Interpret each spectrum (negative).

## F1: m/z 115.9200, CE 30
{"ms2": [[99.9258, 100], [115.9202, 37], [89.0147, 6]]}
Reads as inorganic or metal-containing ion. RT = 312 s

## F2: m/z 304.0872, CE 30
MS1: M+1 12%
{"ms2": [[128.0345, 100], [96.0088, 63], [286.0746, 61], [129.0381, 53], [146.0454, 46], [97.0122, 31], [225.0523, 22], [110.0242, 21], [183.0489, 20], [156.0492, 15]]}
Unassigned. RT = 337 s

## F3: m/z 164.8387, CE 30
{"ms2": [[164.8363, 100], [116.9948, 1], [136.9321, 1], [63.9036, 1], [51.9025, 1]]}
Reads as inorganic or metal-containing ion. The spectrum may be mixed. RT = 275 s

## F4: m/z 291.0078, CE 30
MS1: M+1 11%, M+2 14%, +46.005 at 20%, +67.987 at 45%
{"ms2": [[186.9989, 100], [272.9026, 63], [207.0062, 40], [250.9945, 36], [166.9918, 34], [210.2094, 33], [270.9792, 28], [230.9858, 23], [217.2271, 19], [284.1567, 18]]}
Losses from the precursor: C2H4O2 to 230.9858. RT = 239 s

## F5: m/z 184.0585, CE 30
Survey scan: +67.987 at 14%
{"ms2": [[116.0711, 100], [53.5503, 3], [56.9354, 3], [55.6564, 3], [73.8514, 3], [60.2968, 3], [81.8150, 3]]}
Best ion formula, uncertain: C6H11NNaO4-. Another ion of the same compound would help confirm this. RT = 361 s.
Peak formulas, by exact mass: 116.0711 C5H10NO2- (loss of CHNaO2)

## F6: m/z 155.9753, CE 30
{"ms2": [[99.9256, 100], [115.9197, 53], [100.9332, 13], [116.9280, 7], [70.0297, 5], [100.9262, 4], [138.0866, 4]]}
Reads as inorganic or metal-containing ion. RT = 439 s

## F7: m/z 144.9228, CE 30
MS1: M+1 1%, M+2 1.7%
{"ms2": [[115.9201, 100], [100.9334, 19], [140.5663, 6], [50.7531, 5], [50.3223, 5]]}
Reads as inorganic or metal-containing ion. RT = 313 s

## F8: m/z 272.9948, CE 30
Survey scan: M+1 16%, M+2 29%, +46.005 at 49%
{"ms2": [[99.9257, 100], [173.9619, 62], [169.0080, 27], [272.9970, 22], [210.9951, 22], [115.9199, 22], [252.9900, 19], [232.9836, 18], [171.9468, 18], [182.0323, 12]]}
Reads as inorganic or metal-containing ion. RT = 443 s

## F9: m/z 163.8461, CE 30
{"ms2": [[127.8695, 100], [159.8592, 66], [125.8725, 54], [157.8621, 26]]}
Reads as inorganic or metal-containing ion. The spectrum may be mixed. RT = 273 s

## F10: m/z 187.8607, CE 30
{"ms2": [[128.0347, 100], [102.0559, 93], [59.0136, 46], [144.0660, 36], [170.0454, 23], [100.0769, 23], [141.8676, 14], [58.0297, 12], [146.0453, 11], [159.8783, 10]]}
Not annotated. The spectrum may be mixed. RT = 278 s

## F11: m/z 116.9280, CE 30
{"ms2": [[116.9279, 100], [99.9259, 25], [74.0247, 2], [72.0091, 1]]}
Reads as inorganic or metal-containing ion. RT = 438 s

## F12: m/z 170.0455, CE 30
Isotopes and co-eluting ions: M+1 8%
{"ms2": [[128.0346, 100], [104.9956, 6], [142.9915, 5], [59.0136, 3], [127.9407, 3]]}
C7H8NO4-; most likely C7H9NO4 as [M-H]-. No structure assigned. RT = 281 s.
Peak formulas, by exact mass: 128.0346 C5H6NO3- (loss of C2H2O)

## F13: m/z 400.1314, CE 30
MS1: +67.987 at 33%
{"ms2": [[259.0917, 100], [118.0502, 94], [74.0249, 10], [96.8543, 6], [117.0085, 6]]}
Unassigned. RT = 439 s

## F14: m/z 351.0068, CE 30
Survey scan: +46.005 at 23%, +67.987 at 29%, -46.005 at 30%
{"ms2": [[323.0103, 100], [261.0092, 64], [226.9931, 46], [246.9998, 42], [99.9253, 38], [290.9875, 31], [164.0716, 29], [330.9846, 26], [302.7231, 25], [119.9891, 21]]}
Candidate ion formulas, none certain: C9H11N4O7S2- 0.16. RT = 291 s

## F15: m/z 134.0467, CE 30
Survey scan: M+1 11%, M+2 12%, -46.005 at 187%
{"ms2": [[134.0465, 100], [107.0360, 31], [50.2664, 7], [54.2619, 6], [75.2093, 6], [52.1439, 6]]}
The ion is C5H4N5-. This scan alone may not settle the call. RT = 428 s.
Peak formulas, by exact mass: 107.0360 C4H3N4- (loss of HCN); 134.0465 C5H4N5- (precursor)

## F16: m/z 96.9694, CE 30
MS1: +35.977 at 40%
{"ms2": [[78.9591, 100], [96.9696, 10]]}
Best ion formula, uncertain: CH2ClO3-. This scan alone may not settle the call. RT = 268 s.
Ranked candidates for CH3ClO3 [M-H]-: chloromethanetriol, OC(O)(O)Cl: 0.18; something else: 0.82
Peak formulas, by exact mass: 78.9591 CClO2- (loss of H2O); 96.9696 CH2ClO3- (precursor)

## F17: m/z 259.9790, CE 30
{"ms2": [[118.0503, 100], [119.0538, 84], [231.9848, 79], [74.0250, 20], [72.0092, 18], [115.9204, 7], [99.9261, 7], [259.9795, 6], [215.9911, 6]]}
Losses from the precursor: CO to 231.9848. The spectrum may be mixed. RT = 441 s

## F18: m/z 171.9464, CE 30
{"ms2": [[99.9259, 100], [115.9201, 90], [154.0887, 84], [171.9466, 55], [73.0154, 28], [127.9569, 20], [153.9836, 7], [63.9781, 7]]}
Reads as inorganic or metal-containing ion. RT = 313 s

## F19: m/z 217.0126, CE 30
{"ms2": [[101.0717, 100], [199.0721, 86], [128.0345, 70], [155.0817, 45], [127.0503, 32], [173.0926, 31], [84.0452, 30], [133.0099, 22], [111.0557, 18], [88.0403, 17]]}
Not annotated. The spectrum may be mixed. RT = 338 s

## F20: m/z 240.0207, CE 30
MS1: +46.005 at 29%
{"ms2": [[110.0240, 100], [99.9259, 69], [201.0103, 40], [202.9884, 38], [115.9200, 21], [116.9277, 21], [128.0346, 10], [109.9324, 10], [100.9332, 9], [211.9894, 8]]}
Not annotated. RT = 438 s

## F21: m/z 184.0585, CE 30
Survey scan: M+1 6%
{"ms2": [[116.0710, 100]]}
Best ion formula, uncertain: C6H11NNaO4-. Another ion of the same compound would help confirm this. RT = 356 s.
Peak formulas, by exact mass: 116.0710 C5H10NO2- (loss of CHNaO2)

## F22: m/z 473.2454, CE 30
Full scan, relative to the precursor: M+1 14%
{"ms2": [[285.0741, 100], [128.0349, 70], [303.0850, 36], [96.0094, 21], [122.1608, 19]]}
No annotation. RT = 338 s

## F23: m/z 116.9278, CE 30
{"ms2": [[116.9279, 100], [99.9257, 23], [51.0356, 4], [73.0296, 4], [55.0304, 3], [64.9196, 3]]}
Unassigned. RT = 245 s

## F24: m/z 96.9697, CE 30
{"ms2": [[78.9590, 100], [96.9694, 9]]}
The ion is CH2ClO3-. This scan alone may not settle the call. RT = 444 s.
Ranked candidates for CH3ClO3 [M-H]-: chloromethanetriol, OC(O)(O)Cl: 0.18; something else: 0.82
Peak formulas, by exact mass: 78.9590 CClO2- (loss of H2O); 96.9694 CH2ClO3- (precursor)

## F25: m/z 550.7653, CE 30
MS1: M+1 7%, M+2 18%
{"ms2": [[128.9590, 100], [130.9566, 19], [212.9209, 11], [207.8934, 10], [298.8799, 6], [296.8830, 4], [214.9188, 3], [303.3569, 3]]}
Reads as inorganic or metal-containing ion. RT = 325 s

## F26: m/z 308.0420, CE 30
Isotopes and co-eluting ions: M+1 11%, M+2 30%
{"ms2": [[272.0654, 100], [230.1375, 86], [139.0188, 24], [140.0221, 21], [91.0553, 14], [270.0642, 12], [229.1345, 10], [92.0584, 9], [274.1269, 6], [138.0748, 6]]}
Losses from the precursor: HCl to 272.0654. RT = 260 s

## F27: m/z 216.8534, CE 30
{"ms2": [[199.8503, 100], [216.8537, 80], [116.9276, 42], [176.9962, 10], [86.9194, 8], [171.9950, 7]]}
Reads as inorganic or metal-containing ion. RT = 313 s

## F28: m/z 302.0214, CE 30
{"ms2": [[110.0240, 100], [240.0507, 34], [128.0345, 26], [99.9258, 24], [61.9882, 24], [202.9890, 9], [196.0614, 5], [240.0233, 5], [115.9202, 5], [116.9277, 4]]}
Unknown. The spectrum may be mixed. RT = 442 s

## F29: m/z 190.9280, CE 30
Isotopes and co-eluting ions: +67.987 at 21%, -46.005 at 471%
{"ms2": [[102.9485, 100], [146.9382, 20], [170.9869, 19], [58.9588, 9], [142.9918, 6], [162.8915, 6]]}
Reads as inorganic or metal-containing ion. RT = 406 s

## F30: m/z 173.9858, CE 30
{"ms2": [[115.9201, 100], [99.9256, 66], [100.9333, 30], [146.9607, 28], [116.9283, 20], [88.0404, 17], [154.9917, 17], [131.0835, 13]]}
Reads as inorganic or metal-containing ion. RT = 440 s

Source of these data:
Acquired on: Thermo Q Exactive HF hybrid Orbitrap
Run details: run type: pooled QC; material: HEK cells; chromatography: HILIC; XBridge BEH Amide (100 x 2.1mm,2.5um)
Dataset: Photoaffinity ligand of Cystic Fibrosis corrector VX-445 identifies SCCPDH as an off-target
